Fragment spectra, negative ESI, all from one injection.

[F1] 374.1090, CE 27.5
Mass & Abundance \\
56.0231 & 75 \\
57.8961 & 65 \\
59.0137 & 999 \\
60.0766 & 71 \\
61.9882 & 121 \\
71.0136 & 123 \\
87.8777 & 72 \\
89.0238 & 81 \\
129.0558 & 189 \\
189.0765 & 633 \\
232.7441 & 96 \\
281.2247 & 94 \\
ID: Low-mass fragments fit 129.0558 C6H9O3-, 71.0136 C3H3O2-, 59.0137 C2H3O2-. No confident formula. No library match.

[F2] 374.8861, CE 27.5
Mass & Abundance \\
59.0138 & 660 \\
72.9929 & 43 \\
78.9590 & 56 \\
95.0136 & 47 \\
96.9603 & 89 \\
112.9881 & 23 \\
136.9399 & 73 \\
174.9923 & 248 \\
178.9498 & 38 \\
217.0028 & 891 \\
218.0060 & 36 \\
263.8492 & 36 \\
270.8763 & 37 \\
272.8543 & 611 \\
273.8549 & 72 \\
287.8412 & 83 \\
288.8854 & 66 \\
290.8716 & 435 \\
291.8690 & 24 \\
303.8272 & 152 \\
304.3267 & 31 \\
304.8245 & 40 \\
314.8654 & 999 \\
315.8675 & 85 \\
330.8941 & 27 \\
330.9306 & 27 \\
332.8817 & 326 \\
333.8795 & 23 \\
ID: Mass differences fit C2H4O2 to 314.8654. Low-mass fragments fit 59.0138 C2H3O2-. No confident formula. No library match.

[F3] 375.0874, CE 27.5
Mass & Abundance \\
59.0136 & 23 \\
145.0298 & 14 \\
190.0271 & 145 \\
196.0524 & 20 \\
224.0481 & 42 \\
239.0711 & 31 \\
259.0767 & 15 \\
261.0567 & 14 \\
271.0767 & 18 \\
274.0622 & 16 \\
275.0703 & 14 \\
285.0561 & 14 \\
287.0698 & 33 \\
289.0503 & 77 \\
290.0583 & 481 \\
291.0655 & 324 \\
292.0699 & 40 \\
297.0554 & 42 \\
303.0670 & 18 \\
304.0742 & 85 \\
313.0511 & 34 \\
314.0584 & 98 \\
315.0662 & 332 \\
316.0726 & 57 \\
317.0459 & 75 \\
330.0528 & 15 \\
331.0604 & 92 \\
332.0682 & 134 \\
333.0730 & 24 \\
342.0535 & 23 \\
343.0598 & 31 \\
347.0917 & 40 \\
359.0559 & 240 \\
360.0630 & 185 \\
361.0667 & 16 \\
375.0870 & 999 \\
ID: Composition C22H15O6-; not identified further.

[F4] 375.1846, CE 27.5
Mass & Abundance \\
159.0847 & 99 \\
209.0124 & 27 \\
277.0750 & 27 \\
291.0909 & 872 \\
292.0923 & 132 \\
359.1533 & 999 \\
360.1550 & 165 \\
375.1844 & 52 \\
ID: Tentative formulas, best first: C20H28N2O3P- (56% of fragment height); C21H28ClN2O2- (56% of fragment height). The first would be C20H29N2O3P as [M-H]-. Under C20H28N2O3P-: main product ions: 359.1533 C19H24N2O3P-, 291.0909 C14H16N2O3P-. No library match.

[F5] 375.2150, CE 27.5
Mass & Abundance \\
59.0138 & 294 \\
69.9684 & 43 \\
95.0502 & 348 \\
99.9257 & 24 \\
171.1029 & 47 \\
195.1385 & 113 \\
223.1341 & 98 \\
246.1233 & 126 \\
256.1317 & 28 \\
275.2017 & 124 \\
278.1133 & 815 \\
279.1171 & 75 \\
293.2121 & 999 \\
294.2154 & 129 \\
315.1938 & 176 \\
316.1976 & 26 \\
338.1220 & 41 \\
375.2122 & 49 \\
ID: Mass differences fit C2H4O2 to 315.1938. Low-mass fragments fit 95.0502 C6H7O-, 59.0138 C2H3O2-. No confident formula. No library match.

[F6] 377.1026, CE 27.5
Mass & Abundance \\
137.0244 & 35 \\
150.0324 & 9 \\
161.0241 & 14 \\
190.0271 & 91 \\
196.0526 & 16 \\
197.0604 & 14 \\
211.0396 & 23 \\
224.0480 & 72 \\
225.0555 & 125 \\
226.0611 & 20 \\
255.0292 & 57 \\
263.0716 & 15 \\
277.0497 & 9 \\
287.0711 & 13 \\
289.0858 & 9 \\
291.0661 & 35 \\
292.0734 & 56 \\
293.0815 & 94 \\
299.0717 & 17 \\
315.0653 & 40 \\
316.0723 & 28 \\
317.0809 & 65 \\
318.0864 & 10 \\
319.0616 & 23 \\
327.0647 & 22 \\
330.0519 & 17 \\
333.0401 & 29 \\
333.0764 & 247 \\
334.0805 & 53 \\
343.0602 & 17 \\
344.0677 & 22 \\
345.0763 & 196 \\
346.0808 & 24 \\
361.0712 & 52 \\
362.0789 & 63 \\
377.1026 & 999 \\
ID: Mass differences fit CH4O to 345.0763. Low-mass fragments fit 137.0244 C7H5O3-. No confident formula. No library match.

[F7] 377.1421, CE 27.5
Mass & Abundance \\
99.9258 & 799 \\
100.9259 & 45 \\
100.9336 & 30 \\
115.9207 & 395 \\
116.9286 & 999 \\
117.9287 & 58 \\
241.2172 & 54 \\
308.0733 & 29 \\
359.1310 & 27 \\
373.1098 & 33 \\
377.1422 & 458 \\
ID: Probably not a sample metabolite as such: iron adduct ion, FeC16H32NO3Cl-.

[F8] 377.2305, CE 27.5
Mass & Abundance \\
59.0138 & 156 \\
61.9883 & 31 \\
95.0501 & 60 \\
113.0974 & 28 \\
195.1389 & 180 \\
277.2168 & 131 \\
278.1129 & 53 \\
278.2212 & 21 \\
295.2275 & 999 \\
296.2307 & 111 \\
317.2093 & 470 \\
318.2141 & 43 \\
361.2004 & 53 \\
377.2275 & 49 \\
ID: Mass differences fit C2H4O2 to 317.2093. Low-mass fragments fit 95.0501 C6H7O-, 59.0138 C2H3O2-. No confident formula. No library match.

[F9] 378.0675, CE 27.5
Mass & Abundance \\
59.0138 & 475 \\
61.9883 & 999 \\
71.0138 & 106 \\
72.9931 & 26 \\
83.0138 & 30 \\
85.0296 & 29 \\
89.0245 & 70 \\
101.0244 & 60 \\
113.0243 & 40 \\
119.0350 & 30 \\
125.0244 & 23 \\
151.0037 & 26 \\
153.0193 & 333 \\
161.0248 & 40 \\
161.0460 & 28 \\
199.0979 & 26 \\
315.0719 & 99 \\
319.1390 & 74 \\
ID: Low-mass fragments fit 101.0244 C4H5O3-, 89.0245 C3H5O3-, 71.0138 C3H3O2-, 59.0138 C2H3O2-. No confident formula. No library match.

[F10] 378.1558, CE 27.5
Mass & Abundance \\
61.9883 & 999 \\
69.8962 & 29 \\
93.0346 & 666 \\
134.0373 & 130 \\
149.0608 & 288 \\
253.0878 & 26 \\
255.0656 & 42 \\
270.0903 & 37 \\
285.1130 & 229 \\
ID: Best ion formula, uncertain: C19H24NO7-.
Assigned peaks: 93.0346: C6H5O-; 134.0373: C8H6O2-•; 149.0608: C9H9O2-

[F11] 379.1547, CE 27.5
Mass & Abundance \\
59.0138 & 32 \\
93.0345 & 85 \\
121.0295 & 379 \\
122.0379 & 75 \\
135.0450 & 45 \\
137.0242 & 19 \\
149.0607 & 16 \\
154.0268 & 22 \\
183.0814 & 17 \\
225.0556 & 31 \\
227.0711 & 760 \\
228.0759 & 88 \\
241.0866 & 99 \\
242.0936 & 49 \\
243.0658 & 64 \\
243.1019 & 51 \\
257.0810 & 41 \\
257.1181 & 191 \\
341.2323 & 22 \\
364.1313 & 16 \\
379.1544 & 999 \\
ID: Composition C23H23O5-; not identified further.

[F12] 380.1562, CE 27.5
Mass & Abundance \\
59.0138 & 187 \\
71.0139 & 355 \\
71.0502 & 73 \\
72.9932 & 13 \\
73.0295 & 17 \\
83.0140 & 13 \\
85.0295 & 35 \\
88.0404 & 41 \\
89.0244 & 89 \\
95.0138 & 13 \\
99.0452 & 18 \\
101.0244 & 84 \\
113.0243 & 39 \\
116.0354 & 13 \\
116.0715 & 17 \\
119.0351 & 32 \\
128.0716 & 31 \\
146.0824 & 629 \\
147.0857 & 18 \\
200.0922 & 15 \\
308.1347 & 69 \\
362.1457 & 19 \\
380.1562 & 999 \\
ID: [M-H]- of C15H27NO10; probably CC(C)(COC1OC(CO)C(O)C(O)C1O)C(O)C(=O)NCCC(=O)O or a near isomer.
Assigned peaks: 59.0138: C2H3O2-; 71.0139: C3H3O2-; 71.0502: C4H7O-; 85.0295: C4H5O2-; 88.0404: C3H6NO2-; 89.0244: C3H5O3-; 101.0244: C4H5O3-; 113.0243: C5H5O3-; 119.0351: C4H7O4-; 128.0716: C6H10NO2-; 146.0824: C6H12NO3-; 380.1562: C15H26NO10- (precursor)
Structure candidates for C15H27NO10 [M-H]-, most likely first: CC(C)(COC1OC(CO)C(O)C(O)C1O)C(O)C(=O)NCCC(=O)O 0.71; other 0.29

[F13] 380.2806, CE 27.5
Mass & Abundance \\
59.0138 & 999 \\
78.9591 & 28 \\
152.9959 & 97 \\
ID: Best ion formula, uncertain: C22H38NO4-.
Assigned peaks: 59.0138: C2H3O2-
Structure candidates for C20H35NO2 [M+CH3COO]-, most likely first: rosiptor, C=C1CCC2C(CN)C(C3(C)CCC(O)CC3CO)CCC12C 0.30; other 0.70

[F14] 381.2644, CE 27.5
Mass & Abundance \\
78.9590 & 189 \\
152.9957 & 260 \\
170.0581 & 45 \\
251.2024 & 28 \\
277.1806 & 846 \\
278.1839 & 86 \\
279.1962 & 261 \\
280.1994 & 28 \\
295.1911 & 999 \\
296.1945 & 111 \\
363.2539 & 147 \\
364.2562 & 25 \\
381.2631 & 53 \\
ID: Likely formula C22H38O5 ([M-H]-, ion C22H37O5-).

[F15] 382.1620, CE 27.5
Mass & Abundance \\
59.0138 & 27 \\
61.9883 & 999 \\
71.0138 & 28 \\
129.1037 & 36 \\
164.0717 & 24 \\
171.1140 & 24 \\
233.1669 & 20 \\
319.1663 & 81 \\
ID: Tentative formulas, best first: C17H24N3O7- (91% of fragment height). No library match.

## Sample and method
Species named by the depositors: Bletilla striata
Mass spectrometer: Q Exactive
Study: Reference metabolome of Bletilla striata, several tissues, redundant spectra removed
